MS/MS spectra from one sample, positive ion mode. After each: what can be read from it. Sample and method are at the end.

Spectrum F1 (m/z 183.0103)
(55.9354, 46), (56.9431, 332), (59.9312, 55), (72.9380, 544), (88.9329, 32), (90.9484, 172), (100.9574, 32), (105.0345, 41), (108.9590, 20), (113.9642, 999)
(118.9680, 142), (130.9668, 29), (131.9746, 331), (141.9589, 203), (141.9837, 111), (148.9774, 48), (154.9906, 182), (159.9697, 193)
Likely inorganic or metal-containing ion. Confidence 0.80. tR 12.5 min.

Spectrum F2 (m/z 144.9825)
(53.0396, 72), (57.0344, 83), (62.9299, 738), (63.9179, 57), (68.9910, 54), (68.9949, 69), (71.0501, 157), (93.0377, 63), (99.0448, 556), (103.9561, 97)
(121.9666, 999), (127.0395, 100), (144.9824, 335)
Likely inorganic or metal-containing ion. This scan alone may not settle the call. Confidence 0.78. tR 12.5 min.

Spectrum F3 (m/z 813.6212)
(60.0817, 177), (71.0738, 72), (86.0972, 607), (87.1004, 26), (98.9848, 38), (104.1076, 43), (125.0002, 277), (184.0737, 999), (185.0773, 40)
By mass alone: 86.0972 C5H12N+, 60.0817 C3H10N+. tR 12.5 min.

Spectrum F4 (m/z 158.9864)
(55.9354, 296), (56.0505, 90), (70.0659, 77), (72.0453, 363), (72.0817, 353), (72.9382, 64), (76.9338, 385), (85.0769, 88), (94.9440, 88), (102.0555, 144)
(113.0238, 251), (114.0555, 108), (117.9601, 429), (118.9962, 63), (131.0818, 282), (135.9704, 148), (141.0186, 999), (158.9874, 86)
Unassigned. tR 12.5 min.

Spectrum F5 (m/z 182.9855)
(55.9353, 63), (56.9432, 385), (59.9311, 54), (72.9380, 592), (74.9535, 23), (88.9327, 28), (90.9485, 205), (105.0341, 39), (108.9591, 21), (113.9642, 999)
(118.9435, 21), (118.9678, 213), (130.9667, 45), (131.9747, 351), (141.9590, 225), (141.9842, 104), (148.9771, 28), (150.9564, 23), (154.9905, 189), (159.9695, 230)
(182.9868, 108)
Likely inorganic or metal-containing ion. Confidence 0.80. tR 12.6 min.

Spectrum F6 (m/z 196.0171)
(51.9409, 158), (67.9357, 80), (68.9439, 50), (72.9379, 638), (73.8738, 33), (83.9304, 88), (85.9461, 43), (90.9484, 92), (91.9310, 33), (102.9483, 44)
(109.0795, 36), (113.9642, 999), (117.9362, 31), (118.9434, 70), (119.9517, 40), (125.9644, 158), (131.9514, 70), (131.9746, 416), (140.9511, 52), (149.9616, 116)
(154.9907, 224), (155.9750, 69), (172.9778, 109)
Likely inorganic or metal-containing ion. Confidence 0.80. tR 12.6 min.

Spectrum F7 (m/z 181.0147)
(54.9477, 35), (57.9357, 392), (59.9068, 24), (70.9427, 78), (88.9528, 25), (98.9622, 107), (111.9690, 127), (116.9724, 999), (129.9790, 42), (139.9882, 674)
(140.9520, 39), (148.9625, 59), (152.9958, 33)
Likely inorganic or metal-containing ion. Confidence 0.80. tR 12.6 min.

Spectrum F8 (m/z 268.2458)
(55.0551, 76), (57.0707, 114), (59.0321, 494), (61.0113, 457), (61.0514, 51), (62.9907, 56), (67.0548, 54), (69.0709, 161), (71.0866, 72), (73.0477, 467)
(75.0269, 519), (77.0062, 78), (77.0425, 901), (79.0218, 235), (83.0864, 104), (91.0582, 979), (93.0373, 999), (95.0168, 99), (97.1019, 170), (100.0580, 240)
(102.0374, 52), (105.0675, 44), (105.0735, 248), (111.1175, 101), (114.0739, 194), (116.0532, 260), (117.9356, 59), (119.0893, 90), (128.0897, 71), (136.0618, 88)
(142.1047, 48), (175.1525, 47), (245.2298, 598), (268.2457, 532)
By mass alone: 67.0548 C5H7+, 57.0707 C4H9+, 55.0551 C4H7+. tR 12.6 min.

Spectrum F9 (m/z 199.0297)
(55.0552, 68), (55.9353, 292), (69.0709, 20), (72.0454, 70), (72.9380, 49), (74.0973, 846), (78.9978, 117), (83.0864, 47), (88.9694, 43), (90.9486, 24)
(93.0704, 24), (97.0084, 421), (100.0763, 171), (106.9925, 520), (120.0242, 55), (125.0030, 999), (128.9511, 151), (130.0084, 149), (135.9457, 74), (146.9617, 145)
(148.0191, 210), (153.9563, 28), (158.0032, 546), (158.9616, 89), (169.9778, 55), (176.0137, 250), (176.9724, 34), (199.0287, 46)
By mass alone: 72.0454 C3H6NO+, 55.0552 C4H7+. tR 12.6 min.

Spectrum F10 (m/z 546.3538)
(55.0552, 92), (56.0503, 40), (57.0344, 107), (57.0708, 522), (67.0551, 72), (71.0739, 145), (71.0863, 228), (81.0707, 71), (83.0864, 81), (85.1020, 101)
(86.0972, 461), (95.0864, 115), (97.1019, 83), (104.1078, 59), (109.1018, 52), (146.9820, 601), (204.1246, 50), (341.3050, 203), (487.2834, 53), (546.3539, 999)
Likely formula C26H54NO7P ([M+Na]+, ion C26H54NNaO7P+). Likely class: Glycerophospholipids. Confidence 0.97. tR 12.6 min.
Peak assignments: 55.0552: C4H7+; 56.0503: C3H6N+; 57.0344: C3H5O+; 57.0708: C4H9+; 67.0551: C5H7+; 71.0863: C5H11+; 81.0707: C6H9+; 83.0864: C6H11+; 85.1020: C6H13+; 86.0972: C5H12N+; 95.0864: C7H11+; 97.1019: C7H13+; 104.1078: C5H14NO+; 109.1018: C8H13+; 146.9820: C2H5NaO4P+; 204.1246: C9H18NO4+; 487.2834: C23H45NaO7P+ loss of C3H9N; 546.3539: C26H54NNaO7P+ (precursor)

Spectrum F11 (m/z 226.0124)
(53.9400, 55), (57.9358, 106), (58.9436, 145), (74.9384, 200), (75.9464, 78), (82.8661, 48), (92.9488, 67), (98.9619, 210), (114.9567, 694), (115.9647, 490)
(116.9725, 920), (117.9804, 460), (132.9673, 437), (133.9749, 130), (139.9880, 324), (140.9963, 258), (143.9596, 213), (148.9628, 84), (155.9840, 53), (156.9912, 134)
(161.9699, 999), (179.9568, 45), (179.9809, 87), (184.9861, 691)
Likely inorganic or metal-containing ion. Confidence 0.80. tR 12.6 min.

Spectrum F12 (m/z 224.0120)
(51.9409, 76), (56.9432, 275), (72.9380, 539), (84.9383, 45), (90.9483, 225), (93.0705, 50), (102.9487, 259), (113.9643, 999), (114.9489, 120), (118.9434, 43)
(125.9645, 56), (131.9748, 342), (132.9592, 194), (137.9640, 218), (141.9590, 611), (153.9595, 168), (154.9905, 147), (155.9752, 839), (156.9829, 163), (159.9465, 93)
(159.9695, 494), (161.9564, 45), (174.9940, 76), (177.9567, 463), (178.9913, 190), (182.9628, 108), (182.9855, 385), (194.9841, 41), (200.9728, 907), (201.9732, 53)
Likely inorganic or metal-containing ion. Confidence 0.80. tR 12.6 min.

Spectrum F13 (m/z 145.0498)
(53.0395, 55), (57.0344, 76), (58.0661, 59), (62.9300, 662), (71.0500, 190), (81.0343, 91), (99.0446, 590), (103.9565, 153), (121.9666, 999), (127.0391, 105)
The ion is C6H9O4+. Much of the strong signal is not assigned to this ion. tR 12.6 min.

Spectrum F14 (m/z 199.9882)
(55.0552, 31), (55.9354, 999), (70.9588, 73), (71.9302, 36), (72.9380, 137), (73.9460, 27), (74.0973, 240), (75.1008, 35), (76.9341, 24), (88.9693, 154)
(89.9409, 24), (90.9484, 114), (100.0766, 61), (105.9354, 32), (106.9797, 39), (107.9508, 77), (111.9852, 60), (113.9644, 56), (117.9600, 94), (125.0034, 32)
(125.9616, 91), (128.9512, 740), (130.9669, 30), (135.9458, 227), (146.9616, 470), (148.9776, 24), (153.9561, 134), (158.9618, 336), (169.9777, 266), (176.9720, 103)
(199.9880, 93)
Likely inorganic or metal-containing ion. Confidence 0.80. tR 12.6 min.

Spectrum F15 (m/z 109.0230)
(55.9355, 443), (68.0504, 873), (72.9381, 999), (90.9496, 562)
Likely inorganic or metal-containing ion. Confidence 0.80. tR 12.6 min.

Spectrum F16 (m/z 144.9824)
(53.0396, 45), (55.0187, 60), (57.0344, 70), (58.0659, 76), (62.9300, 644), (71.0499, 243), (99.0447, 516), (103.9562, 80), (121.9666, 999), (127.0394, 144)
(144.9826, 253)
Likely inorganic or metal-containing ion. This scan alone may not settle the call. Confidence 0.78. tR 12.6 min.

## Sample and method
Source: Mus musculus domesticus
Mass spectrometer: Q Exactive
Run details: material: serum
Project: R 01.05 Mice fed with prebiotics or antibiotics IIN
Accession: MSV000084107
